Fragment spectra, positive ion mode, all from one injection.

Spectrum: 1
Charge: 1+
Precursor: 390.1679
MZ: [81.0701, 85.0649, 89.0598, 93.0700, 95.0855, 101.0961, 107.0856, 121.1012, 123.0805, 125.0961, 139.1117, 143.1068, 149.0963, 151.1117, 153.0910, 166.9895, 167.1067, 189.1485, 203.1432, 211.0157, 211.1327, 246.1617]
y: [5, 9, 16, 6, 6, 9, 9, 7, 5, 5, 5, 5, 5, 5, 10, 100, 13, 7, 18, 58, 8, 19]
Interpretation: Tentative composition C18H29ClNO6+. RT = 10.0 min.
Peaks: 246.1617 C13H25ClNO+ | 211.1327 C12H19O3+ | 211.0157 C10H8ClO3+ | 203.1432 C14H19O+ | 189.1485 C10H21O3+ | 167.1067 C10H15O2+ | 166.9895 C8H4ClO2+ | 153.0910 C9H13O2+ | 151.1117 C10H15O+ | 149.0963 C10H13O+ | 143.1068 C8H15O2+ | 139.1117 C9H15O+ | 125.0961 C8H13O+ | 123.0805 C8H11O+ | 121.1012 C9H13+ | 107.0856 C8H11+ | 101.0961 C6H13O+ | 95.0855 C7H11+ | 93.0700 C7H9+ | 89.0598 C4H9O2+ | 85.0649 C5H9O+ | 81.0701 C6H9+

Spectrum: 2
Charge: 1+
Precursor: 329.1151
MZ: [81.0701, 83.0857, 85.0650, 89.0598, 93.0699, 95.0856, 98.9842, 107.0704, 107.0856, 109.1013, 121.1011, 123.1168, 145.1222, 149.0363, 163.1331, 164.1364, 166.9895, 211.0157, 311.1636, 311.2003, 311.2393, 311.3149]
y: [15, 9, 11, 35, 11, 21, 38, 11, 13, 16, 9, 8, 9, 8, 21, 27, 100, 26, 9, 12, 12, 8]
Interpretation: Fragments with one fitting formula: 163.1331 C8H19O3+, 145.1222 C8H17O2+, 123.1168 C9H15+, 121.1011 C9H13+, 109.1013 C8H13+, 107.0856 C8H11+, 107.0704 C4H11O3+, 95.0856 C7H11+, 93.0699 C7H9+, 89.0598 C4H9O2+, 85.0650 C5H9O+, 83.0857 C6H11+, 81.0701 C6H9+. Tentative formulas, best first: C15H22O6P+ (82% of fragment height). RT = 10.1 min

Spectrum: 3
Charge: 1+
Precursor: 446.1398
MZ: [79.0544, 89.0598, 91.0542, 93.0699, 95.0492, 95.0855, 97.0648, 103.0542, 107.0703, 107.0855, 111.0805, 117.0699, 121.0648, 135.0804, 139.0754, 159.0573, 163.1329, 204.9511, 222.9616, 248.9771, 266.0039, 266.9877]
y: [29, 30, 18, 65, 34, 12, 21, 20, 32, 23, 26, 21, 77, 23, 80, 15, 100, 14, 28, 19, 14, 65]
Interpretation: Fragments with one fitting formula: 163.1329 C8H19O3+, 139.0754 C8H11O2+, 135.0804 C9H11O+, 121.0648 C8H9O+, 117.0699 C9H9+, 111.0805 C7H11O+, 107.0855 C8H11+, 107.0703 C4H11O3+, 103.0542 C8H7+, 97.0648 C6H9O+, 95.0855 C7H11+, 95.0492 C6H7O+, 93.0699 C7H9+, 91.0542 C7H7+, 89.0598 C4H9O2+, 79.0544 C6H7+. RT = 10.1 min

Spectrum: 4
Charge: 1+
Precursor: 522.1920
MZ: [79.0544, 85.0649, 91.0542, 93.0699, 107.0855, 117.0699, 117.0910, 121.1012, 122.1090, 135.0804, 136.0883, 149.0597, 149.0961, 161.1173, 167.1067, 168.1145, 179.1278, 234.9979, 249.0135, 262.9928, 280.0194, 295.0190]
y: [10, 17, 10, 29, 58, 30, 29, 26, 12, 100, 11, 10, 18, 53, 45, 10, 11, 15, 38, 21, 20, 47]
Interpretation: Fragments with one fitting formula: 167.1067 C10H15O2+, 161.1173 C8H17O3+, 149.0961 C10H13O+, 135.0804 C9H11O+, 121.1012 C9H13+, 117.0910 C6H13O2+, 117.0699 C9H9+, 107.0855 C8H11+, 93.0699 C7H9+, 91.0542 C7H7+, 85.0649 C5H9O+, 79.0544 C6H7+. RT = 10.1 min

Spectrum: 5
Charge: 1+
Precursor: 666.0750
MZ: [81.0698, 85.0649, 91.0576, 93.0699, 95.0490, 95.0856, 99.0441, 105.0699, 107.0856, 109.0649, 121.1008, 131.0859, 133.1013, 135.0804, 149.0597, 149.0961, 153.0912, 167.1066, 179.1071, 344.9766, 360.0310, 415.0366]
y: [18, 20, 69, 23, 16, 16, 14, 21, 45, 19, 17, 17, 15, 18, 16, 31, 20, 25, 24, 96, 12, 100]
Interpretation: Fragments with one fitting formula: 153.0912 C9H13O2+, 149.0961 C10H13O+, 135.0804 C9H11O+, 133.1013 C10H13+, 131.0859 C10H11+, 121.1008 C9H13+, 109.0649 C7H9O+, 107.0856 C8H11+, 105.0699 C8H9+, 99.0441 C5H7O2+, 95.0856 C7H11+, 95.0490 C6H7O+, 93.0699 C7H9+, 85.0649 C5H9O+, 81.0698 C6H9+. RT = 10.3 min

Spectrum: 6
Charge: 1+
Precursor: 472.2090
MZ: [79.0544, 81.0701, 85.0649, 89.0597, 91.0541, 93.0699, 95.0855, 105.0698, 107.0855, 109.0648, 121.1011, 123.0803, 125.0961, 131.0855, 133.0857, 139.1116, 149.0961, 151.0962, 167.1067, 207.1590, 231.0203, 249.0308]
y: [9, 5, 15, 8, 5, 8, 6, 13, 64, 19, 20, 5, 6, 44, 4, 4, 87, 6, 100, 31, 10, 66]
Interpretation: Tentative formulas, best first: C22H35NO8P+ (100% of fragment height). If C22H35NO8P+: main product ions: 249.0308 C12H10O4P+, 231.0203 C12H8O3P+, 207.1590 C10H23O4+, 167.1067 C10H15O2+, 151.0962 C6H15O4+, 149.0961 C10H13O+, 133.0857 C6H13O3+, 131.0855 C10H11+, 125.0961 C8H13O+, 123.0803 C8H11O+, 121.1011 C9H13+, 109.0648 C7H9O+, 107.0855 C8H11+, 105.0698 C8H9+, 95.0855 C7H11+, 93.0699 C7H9+, 91.0541 C7H7+, 89.0597 C4H9O2+, 85.0649 C5H9O+, 81.0701 C6H9+, 79.0544 C6H7+. RT = 10.3 min

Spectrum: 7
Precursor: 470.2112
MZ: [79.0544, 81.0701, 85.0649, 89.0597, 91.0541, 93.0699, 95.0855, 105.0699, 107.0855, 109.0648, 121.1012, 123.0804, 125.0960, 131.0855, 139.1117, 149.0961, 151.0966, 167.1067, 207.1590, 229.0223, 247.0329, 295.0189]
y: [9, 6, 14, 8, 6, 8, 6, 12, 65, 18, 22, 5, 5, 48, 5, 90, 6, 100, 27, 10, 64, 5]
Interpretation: Fragments with one fitting formula: 167.1067 C10H15O2+, 151.0966 C6H15O4+, 149.0961 C10H13O+, 131.0855 C10H11+, 125.0960 C8H13O+, 121.1012 C9H13+, 109.0648 C7H9O+, 107.0855 C8H11+, 105.0699 C8H9+, 95.0855 C7H11+, 93.0699 C7H9+, 91.0541 C7H7+, 89.0597 C4H9O2+, 85.0649 C5H9O+, 81.0701 C6H9+, 79.0544 C6H7+. Tentative formulas, best first: C25H32N3O4S+ (94% of fragment height). RT = 10.3 min

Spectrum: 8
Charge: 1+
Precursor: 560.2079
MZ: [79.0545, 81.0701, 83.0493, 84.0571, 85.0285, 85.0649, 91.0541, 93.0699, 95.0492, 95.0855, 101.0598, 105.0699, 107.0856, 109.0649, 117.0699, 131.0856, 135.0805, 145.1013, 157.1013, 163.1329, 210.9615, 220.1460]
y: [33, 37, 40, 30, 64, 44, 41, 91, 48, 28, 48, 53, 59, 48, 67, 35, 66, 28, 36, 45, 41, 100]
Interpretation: Fragments with one fitting formula: 163.1329 C8H19O3+, 157.1013 C12H13+, 145.1013 C11H13+, 135.0805 C9H11O+, 131.0856 C10H11+, 117.0699 C9H9+, 109.0649 C7H9O+, 107.0856 C8H11+, 105.0699 C8H9+, 101.0598 C5H9O2+, 95.0855 C7H11+, 95.0492 C6H7O+, 93.0699 C7H9+, 91.0541 C7H7+, 85.0649 C5H9O+, 85.0285 C4H5O2+, 83.0493 C5H7O+, 81.0701 C6H9+, 79.0545 C6H7+. Tentative formulas, best first: C35H30NO6+ (95% of fragment height). RT = 10.5 min

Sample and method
Source given for the study: environmental samples
MS platform: Q Exactive
Study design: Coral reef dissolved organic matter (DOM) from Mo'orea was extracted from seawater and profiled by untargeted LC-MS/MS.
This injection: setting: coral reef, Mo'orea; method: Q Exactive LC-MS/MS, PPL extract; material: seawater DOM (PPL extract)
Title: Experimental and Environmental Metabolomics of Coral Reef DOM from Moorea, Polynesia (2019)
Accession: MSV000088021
